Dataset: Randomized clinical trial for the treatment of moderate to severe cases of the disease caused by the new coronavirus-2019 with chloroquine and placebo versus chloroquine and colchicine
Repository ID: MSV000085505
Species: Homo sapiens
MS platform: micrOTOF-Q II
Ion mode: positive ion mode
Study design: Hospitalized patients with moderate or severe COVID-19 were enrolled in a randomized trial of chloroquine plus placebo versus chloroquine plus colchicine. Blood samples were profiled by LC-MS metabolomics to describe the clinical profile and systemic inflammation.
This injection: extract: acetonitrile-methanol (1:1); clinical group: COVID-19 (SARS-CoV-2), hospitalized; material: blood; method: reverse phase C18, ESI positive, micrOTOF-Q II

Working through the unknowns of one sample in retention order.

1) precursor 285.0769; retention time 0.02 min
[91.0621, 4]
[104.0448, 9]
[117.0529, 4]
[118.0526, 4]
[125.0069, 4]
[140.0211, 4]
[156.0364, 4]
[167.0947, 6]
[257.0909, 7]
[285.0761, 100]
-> Losses from the precursor: C5H7NO3 to 156.0364. Fragments with one fitting formula: 117.0529 C5H9O3+.

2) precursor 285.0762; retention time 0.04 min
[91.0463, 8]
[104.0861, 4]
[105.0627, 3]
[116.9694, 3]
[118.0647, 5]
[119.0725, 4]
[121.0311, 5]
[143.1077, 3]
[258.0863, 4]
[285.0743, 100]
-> Fragments with one fitting formula: 143.1077 C8H15O2+.

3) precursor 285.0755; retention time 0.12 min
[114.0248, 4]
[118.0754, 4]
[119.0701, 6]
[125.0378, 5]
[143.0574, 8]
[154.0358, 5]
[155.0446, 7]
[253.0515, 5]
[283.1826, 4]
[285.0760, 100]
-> Losses from the precursor: CH4O to 253.0515.

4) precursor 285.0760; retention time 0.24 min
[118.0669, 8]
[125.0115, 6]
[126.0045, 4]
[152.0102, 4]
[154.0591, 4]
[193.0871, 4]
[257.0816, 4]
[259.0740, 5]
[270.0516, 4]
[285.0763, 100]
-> Losses from the precursor: CO to 257.0816.

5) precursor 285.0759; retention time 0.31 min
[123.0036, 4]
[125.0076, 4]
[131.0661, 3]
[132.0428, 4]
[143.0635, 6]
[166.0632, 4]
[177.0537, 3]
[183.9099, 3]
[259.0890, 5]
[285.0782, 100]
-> Unknown.

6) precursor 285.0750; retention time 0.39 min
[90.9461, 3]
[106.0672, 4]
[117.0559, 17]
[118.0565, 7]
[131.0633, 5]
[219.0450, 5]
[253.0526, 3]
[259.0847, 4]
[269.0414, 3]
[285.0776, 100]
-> Unknown.

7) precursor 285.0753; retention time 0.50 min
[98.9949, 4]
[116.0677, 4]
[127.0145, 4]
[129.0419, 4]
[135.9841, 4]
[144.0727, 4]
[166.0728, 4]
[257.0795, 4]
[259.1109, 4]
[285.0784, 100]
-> Losses from the precursor: CO to 257.0795.

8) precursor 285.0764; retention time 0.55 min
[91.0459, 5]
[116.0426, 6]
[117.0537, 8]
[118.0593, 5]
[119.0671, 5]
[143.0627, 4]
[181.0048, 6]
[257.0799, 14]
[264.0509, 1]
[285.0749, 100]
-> Losses from the precursor: CO to 257.0799. Fragments with one fitting formula: 117.0537 C5H9O3+.

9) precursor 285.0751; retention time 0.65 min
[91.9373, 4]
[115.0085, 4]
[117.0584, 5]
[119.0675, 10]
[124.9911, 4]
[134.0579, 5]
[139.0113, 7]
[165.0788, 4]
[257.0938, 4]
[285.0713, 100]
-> Not annotated.

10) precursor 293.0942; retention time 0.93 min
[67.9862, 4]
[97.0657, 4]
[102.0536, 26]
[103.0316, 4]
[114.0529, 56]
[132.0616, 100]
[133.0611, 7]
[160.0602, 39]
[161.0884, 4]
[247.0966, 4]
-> Likely EDTA, O=C(O)CN(CCN(CC(=O)O)CC(=O)O)CC(=O)O (C10H16N2O8, [M+H]+). Estimated probability 0.79.
Annotated peaks: 160.0602 C6H10NO4+; 133.0611 C4H9N2O3+; 114.0529 C5H8NO2+; 102.0536 C4H8NO2+; 97.0657 C6H9O+
Structure candidates for C10H16N2O8 [M+H]+, most likely first: EDTA, O=C(O)CN(CCN(CC(=O)O)CC(=O)O)CC(=O)O: 79%; CC(=O)ON(CCN(CC(=O)O)CC(=O)O)CC(=O)O: 5%; O=CC(O)N(CCN(CC(=O)O)CC(=O)O)CC(=O)O: 5%; none of these: 11%

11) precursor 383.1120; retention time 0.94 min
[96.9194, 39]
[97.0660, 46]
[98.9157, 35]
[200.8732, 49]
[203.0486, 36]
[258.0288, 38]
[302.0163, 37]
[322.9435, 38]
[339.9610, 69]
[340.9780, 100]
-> Losses from the precursor: C6H12O6 to 203.0486. Fragments with one fitting formula: 97.0660 C6H9O+.

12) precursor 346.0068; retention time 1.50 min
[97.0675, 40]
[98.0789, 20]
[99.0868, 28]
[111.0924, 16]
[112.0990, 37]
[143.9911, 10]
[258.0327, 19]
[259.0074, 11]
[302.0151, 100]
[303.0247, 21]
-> Losses from the precursor: CO2 to 302.0151. Fragments with one fitting formula: 111.0924 C6H11N2+.

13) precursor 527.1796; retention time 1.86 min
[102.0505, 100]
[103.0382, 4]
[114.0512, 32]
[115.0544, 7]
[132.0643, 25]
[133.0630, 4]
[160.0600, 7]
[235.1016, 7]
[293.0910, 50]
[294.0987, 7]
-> Tentative formulas, best first: C25H32N2NaO7S+ (score 0.08, explains 90%). Fragments with one fitting formula: 132.0643 C5H10NO3+.

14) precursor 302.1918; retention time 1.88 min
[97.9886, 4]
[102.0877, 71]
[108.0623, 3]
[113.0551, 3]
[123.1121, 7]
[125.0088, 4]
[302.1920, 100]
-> The ion is C15H28NO5+. This scan alone may not settle the call.

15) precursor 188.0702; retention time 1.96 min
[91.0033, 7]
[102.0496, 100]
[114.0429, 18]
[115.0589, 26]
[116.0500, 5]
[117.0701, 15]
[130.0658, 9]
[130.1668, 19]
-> Best ion formula, uncertain: C11H10NO2+. This scan alone may not settle the call. Much of the strong signal is not assigned to this ion.

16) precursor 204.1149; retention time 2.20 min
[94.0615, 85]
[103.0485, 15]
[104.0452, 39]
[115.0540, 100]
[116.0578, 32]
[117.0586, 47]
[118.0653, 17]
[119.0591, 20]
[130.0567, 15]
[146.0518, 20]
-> Fragments with one fitting formula: 118.0653 C8H8N+, 115.0540 C9H7+.

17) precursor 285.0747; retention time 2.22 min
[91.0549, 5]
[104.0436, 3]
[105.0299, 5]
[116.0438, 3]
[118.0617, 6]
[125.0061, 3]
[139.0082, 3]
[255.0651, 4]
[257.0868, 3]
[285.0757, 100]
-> Losses from the precursor: CH2O to 255.0651.

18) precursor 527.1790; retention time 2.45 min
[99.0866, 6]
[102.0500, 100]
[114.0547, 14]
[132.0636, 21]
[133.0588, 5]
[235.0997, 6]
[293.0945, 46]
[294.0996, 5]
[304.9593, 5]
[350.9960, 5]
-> Fragments with one fitting formula: 132.0636 C5H10NO3+, 114.0547 C5H8NO2+.

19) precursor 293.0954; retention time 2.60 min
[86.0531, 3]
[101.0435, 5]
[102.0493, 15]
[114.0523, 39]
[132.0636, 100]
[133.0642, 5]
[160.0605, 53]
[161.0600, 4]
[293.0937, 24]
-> Likely EDTA, O=C(O)CN(CCN(CC(=O)O)CC(=O)O)CC(=O)O (C10H16N2O8, [M+H]+). Estimated probability 0.89.
Annotated peaks: 293.0937 C10H17N2O8+ precursor; 160.0605 C6H10NO4+; 132.0636 C5H10NO3+
Structure candidates for C10H16N2O8 [M+H]+, most likely first: EDTA, O=C(O)CN(CCN(CC(=O)O)CC(=O)O)CC(=O)O: 89%; none of these: 11%

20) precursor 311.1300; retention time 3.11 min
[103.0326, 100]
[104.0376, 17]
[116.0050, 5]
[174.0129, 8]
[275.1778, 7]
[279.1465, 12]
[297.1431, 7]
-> Tentative formulas, best first: C17H19N4S+ (score 0.11, explains 58%).

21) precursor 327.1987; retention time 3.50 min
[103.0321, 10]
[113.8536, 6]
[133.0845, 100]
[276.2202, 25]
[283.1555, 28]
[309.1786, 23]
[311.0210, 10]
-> [M+H]+ of C14H30O8; best candidate, uncertain: heptaethylene glycol, OCCOCCOCCOCCOCCOCCOCCO. Estimated probability 0.64.
Annotated peaks: 133.0845 C6H13O3+
Structure candidates for C14H30O8 [M+H]+, most likely first: heptaethylene glycol, OCCOCCOCCOCCOCCOCCOCCO: 64%; none of these: 36%

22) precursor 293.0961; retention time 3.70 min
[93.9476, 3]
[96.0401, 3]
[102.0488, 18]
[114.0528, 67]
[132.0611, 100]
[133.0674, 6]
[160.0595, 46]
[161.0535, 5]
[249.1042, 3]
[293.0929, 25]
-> The ion is C10H17N2O8+. This scan alone may not settle the call.

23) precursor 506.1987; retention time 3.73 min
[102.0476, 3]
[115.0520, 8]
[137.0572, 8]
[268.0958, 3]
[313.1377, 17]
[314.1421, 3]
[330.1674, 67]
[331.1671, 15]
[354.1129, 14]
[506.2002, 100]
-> Ion C25H32NO10+, likely [M+H]+ of C25H31NO10; structure open. Estimated probability 0.85.
Annotated peaks: 506.2002 C25H32NO10+ precursor; 331.1671 C23H23O2+; 330.1674 C19H24NO4+; 268.0958 C16H14NO3+

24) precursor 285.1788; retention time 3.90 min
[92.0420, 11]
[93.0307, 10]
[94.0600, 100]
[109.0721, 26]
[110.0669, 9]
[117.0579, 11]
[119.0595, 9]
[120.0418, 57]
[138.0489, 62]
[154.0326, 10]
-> The ion is C14H25N2O4+.

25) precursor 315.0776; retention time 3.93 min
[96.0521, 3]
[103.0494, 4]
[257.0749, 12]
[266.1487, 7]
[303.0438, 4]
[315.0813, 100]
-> Likely EDTA, O=C(O)CN(CCN(CC(=O)O)CC(=O)O)CC(=O)O (C10H16N2O8, [M+Na]+). This ion alone may not settle the call. Estimated probability 0.88.
Annotated peaks: 315.0813 C10H16N2NaO8+ precursor; 103.0494 C3H7N2O2+

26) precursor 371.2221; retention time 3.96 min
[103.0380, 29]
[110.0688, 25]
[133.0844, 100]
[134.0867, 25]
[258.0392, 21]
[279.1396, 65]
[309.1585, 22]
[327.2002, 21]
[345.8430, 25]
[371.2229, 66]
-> Best ion formula, uncertain: C16H35O9+. This scan alone may not settle the call.

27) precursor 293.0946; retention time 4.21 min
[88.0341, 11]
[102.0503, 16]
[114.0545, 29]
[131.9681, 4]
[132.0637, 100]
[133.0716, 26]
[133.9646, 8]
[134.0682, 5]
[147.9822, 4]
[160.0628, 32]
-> Likely EDTA, O=C(O)CN(CCN(CC(=O)O)CC(=O)O)CC(=O)O (C10H16N2O8, [M+H]+). This scan alone may not settle the call. Estimated probability 0.88.
Annotated peaks: 132.0637 C5H10NO3+; 114.0545 C5H8NO2+
Structure candidates for C10H16N2O8 [M+H]+, most likely first: EDTA, O=C(O)CN(CCN(CC(=O)O)CC(=O)O)CC(=O)O: 88%; none of these: 12%

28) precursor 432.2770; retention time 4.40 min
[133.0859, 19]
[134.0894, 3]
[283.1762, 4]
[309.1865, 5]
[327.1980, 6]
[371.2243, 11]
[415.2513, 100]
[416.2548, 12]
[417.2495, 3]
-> Likely Nonaethylene glycol, OCCOCCOCCOCCOCCOCCOCCOCCOCCO (C18H38O10, [M+NH4]+). Likely class: Organooxygen compounds. Estimated probability 0.84.
Annotated peaks: 415.2513 C18H39O10+ loss of NH3; 371.2243 C16H35O9+ loss of C2H7NO; 327.1980 C14H31O8+; 133.0859 C6H13O3+
Structure candidates for C18H38O10 [M+NH4]+, most likely first: Nonaethylene glycol, OCCOCCOCCOCCOCCOCCOCCOCCOCCO: 84%; none of these: 16%

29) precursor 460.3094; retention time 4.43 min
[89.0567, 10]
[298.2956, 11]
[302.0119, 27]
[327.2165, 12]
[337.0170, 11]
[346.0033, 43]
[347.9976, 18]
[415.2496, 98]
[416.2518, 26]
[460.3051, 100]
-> Losses from the precursor: C2H7N to 415.2496.

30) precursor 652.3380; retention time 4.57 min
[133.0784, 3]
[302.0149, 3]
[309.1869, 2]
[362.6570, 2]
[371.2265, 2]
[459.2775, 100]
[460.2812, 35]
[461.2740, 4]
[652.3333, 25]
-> Best ion formula, uncertain: C26H54NO17+. Estimated probability 0.70.
Annotated peaks: 652.3333 C26H54NO17+ precursor; 459.2775 C20H43O11+
Structure candidates for C26H50O17 [M+NH4]+, most likely first: O=C(O)C1OC(OCCOCCOCCOCCOCCOCCOCCOCCOCCOCCO)C(O)C(O)C1O (in silico): 20%; none of these: 80%
